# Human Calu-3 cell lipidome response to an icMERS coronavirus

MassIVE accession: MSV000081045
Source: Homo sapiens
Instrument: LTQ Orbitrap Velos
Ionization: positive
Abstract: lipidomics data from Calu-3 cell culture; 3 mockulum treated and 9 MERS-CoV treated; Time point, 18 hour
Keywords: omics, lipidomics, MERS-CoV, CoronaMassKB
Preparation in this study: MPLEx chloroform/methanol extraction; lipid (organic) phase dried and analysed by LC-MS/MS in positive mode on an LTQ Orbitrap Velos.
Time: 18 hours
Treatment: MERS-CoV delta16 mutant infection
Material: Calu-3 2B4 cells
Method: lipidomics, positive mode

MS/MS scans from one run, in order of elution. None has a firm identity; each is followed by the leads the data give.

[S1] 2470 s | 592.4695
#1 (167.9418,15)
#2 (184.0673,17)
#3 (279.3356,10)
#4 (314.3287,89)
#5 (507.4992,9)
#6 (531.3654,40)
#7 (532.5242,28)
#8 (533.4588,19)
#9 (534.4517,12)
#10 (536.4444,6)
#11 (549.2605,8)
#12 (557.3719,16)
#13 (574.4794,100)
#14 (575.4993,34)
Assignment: The ion is C32H67NO6P+. A better scan would help confirm this. Some main peaks are unassigned, so the spectrum may be mixed.

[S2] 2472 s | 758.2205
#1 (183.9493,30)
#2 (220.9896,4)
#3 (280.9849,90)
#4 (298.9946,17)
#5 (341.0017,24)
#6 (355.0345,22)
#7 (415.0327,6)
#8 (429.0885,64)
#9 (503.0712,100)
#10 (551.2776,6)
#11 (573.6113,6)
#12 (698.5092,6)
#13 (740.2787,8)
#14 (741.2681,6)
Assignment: Likely siloxane background ion. A better scan would help confirm this. Estimated probability 0.93.

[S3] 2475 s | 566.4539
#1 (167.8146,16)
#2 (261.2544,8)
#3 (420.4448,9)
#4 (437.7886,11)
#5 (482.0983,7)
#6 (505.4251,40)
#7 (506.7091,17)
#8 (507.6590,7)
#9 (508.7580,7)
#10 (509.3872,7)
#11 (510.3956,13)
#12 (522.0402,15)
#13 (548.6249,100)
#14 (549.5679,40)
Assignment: The ion is C30H65NO6P+. A better scan would help confirm this.

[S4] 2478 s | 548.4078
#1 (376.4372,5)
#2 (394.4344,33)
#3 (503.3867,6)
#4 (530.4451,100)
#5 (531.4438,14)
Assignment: Tentative composition C29H59NO6P+. A better scan would help confirm this. Some main peaks are unassigned, so the spectrum may be mixed.

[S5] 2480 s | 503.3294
#1 (307.1095,15) C16H20O4P+
#2 (335.1412,12) C18H24O4P+
#3 (363.1721,42) C20H28O4P+
#4 (391.2033,100) C22H32O4P+
#5 (419.2345,4)
#6 (447.2660,40) C26H40O4P+
#7 (503.3266,3) C30H48O4P+ precursor
Assignment: [M+H]+ of C30H47O4P; best candidate, uncertain: bis(2,4-ditert-butylphenyl) ethyl phosphate, CCOP(=O)(Oc1ccc(C(C)(C)C)cc1C(C)(C)C)Oc1ccc(C(C)(C)C)cc1C(C)(C)C. Class: Organic phosphoric acids and derivatives. Estimated probability 0.65.
Candidates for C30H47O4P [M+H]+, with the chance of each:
- bis(2,4-ditert-butylphenyl) ethyl phosphate, CCOP(=O)(Oc1ccc(C(C)(C)C)cc1C(C)(C)C)Oc1ccc(C(C)(C)C)cc1C(C)(C)C (0.65)
- not listed (0.35)

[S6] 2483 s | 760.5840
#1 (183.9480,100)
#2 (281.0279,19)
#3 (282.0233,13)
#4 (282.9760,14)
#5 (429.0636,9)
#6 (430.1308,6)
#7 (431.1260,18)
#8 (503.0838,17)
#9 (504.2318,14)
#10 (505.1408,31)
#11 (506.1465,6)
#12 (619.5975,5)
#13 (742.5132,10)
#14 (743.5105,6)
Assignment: Tentative composition C42H83NO8P+. A better scan would help confirm this. Some main peaks are unassigned, so the spectrum may be mixed.

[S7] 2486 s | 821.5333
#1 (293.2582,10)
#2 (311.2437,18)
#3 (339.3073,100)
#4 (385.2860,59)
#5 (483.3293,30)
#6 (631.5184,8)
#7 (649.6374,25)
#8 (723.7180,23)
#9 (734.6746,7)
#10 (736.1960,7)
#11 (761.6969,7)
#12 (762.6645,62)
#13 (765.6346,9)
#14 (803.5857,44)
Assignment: Tentative composition C46H78O10P+. A better scan would help confirm this.

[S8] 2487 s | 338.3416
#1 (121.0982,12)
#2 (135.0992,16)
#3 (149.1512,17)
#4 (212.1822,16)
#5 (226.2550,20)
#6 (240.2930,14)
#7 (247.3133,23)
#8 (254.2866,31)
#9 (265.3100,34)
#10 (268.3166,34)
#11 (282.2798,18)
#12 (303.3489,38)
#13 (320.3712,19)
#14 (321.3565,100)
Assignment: Tentative composition C22H44NO+. A better scan would help confirm this.

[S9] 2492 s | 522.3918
#1 (155.0104,4) C3H8O5P+
#2 (350.3783,100) C24H48N+
#3 (368.3890,42) C24H50NO+
#4 (448.3551,11) C24H51NO4P+
#5 (504.3815,18) C27H55NO5P+
#6 (522.3919,19) C27H57NO6P+ precursor
Assignment: Tentatively the lipid LPE O-22:1 (C27H56NO6P, [M+H]+). Estimated probability 0.91.

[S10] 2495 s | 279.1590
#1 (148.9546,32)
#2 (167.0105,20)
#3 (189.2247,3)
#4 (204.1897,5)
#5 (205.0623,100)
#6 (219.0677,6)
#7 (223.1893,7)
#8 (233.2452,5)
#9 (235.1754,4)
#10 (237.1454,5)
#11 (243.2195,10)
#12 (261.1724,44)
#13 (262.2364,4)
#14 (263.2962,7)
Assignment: The ion is C16H23O4+. A better scan would help confirm this. Some main peaks are unassigned, so the spectrum may be mixed.

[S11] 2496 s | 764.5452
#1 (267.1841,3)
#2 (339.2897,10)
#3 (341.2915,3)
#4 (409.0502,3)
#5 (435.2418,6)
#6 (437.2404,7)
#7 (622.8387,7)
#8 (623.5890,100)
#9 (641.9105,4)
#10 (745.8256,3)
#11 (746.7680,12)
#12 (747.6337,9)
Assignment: Tentative composition C40H79NO10P+. A better scan would help confirm this.

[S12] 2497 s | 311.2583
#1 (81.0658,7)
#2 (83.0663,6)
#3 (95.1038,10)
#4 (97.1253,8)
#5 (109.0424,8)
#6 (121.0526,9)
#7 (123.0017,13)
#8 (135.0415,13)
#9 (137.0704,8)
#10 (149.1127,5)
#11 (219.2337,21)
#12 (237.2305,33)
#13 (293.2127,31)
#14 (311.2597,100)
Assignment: The ion is C19H35O3+. A better scan would help confirm this.

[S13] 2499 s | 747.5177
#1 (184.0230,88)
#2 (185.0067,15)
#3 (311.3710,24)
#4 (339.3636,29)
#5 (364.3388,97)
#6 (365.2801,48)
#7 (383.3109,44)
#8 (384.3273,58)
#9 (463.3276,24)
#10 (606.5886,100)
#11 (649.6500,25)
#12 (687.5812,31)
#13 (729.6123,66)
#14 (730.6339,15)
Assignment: Tentative composition C40H76O10P+. This ion alone may not settle the call.

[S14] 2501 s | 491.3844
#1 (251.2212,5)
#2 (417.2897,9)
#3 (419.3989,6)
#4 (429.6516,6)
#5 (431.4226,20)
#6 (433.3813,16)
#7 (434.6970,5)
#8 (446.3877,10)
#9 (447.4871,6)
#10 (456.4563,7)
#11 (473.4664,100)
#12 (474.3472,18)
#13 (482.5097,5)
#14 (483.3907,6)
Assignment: Tentative composition C29H51N2O4+. A better scan would help confirm this.

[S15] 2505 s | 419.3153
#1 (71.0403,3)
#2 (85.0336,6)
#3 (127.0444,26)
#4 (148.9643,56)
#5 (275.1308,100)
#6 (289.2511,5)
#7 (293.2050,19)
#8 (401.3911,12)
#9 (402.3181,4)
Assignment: The ion is C26H43O4+. A better scan would help confirm this. Some main peaks are unassigned, so the spectrum may be mixed.

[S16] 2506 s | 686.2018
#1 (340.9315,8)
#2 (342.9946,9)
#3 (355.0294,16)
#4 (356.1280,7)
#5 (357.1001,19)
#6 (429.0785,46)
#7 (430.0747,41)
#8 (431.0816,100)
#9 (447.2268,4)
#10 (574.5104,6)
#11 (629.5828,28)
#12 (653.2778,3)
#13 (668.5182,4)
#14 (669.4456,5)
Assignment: Likely siloxane background ion. A better scan would help confirm this. Estimated probability 0.93.

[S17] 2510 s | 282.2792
#1 (95.0854,8) C7H11+
#2 (97.1011,13) C7H13+
#3 (109.1012,8) C8H13+
#4 (111.1169,10) C8H15+
#5 (114.0914,11) C6H12NO+
#6 (121.1013,7) C9H13+
#7 (128.1072,8) C7H14NO+
#8 (135.1171,11) C10H15+
#9 (142.1228,7) C8H16NO+
#10 (149.1326,10) C11H17+
#11 (163.1482,8)
#12 (247.2425,36) C18H31+
#13 (265.2528,32) C18H33O+
#14 (282.2795,100) C18H36NO+ precursor
Assignment: Tentatively the lipid FA 18:1 amide (C18H35NO, [M+H]+). Estimated probability 0.61.

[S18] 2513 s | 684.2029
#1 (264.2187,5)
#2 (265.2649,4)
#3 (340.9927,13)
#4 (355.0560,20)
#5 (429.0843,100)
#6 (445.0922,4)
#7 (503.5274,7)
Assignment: Likely siloxane background ion. A better scan would help confirm this. Estimated probability 0.93.

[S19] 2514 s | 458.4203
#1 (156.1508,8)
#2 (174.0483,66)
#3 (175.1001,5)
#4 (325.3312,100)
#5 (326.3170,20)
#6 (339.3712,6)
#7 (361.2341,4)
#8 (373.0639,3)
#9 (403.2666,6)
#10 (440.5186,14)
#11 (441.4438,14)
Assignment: The ion is C27H56NO4+. A better scan would help confirm this.

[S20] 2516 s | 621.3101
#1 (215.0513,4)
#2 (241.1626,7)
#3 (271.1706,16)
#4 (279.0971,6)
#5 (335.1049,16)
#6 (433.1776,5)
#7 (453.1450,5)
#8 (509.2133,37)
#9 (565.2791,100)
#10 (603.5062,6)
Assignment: The ion is C33H51O7P2+. A better scan would help confirm this.

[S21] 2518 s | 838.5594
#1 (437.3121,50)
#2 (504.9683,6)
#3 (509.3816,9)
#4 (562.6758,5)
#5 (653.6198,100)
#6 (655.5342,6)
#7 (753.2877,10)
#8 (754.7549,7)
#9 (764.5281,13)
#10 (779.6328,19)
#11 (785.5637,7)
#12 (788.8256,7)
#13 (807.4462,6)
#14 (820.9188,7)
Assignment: Tentative composition C46H81NO10P+.

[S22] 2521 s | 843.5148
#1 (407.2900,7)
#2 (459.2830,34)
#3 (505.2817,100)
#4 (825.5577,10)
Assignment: Tentative composition C46H77NaO10P+. A better scan would help confirm this.

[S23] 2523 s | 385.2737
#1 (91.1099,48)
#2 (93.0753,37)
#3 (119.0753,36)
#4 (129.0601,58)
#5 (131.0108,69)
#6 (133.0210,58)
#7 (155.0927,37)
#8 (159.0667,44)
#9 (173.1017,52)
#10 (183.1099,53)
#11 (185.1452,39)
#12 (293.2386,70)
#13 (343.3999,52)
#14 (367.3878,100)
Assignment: The ion is C25H37O3+. A better scan would help confirm this. Some main peaks are unassigned, so the spectrum may be mixed.

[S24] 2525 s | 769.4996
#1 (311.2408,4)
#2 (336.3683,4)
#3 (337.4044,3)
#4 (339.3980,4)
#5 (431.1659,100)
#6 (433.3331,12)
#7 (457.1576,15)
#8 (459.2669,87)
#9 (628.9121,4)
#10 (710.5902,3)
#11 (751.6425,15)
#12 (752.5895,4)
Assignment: Tentative composition C40H75NaO10P+. This ion alone may not settle the call.

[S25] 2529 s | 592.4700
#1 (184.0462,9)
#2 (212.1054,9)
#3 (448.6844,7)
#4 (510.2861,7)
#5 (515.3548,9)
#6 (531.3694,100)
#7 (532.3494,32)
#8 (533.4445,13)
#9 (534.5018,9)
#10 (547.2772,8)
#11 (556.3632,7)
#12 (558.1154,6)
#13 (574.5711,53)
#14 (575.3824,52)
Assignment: The ion is C32H67NO6P+. A better scan would help confirm this. Some main peaks are unassigned, so the spectrum may be mixed.

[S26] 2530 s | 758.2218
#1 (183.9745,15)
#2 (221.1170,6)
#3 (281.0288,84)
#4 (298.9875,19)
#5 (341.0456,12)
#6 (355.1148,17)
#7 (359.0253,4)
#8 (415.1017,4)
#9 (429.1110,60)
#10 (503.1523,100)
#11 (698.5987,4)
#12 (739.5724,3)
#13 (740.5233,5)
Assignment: Likely siloxane background ion. A better scan would help confirm this. Estimated probability 0.93.

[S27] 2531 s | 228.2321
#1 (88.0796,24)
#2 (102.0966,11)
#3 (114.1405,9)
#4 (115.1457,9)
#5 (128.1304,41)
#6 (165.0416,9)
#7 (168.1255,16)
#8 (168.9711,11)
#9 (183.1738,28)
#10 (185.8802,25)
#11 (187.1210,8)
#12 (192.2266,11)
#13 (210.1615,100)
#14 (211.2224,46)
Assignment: Tentative composition C14H30NO+. Some main peaks are unassigned, so the spectrum may be mixed.

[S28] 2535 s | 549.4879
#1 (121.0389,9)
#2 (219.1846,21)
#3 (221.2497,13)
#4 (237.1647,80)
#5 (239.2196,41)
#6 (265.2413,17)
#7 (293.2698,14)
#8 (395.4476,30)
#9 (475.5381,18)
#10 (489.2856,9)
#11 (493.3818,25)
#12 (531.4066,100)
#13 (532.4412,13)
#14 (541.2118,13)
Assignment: The ion is C35H65O4+. A better scan would help confirm this.

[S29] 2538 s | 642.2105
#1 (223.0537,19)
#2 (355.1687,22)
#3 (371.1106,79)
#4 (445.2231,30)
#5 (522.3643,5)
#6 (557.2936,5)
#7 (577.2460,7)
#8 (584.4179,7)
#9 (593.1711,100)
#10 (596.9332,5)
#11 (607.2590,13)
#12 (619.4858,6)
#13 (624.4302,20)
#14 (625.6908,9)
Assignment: Likely siloxane background ion. A better scan would help confirm this. Estimated probability 0.93.
